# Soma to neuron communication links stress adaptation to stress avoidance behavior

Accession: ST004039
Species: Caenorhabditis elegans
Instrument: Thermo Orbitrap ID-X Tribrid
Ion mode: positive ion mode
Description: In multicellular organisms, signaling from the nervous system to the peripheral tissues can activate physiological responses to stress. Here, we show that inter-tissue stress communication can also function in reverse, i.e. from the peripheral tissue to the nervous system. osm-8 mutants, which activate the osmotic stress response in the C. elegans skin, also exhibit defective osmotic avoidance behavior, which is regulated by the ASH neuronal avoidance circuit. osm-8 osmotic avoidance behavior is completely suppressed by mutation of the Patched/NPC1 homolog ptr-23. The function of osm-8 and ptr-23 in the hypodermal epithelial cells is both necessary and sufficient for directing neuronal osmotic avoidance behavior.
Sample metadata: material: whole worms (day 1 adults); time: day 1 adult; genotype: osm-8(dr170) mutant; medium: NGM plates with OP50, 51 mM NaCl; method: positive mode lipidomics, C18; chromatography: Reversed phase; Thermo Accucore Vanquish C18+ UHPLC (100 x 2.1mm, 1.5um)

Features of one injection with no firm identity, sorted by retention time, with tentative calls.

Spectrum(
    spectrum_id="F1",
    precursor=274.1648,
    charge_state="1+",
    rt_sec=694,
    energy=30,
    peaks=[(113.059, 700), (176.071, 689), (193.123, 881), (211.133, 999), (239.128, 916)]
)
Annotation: Precursor loses H2O + NH3 to 239.128. Main product ions: 239.128 C13H19O4+, 211.133 C12H19O3+, 113.059 C6H9O2+. Ion formula probably C13H24NO5+. (p = 0.87)

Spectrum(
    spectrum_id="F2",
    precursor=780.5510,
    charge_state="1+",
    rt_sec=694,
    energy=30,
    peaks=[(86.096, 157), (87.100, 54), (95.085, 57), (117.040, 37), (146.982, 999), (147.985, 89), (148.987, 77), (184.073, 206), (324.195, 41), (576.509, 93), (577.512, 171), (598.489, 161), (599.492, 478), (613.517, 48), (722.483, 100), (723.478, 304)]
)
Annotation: Main product ions: 146.982 C2H5NaO4P+, 86.096 C5H12N+. A weak lead: PC 34:2, C42H80NO8P, [M+Na]+. (p = 0.57)

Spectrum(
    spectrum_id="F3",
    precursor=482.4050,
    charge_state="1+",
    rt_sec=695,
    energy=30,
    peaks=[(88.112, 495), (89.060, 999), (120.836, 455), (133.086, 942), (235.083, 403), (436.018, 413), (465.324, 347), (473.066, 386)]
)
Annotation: Composition C25H56NO7+; not identified further. Class: Organooxygen compounds. This scan alone may not settle the call. (p = 0.96) The spectrum may be mixed.
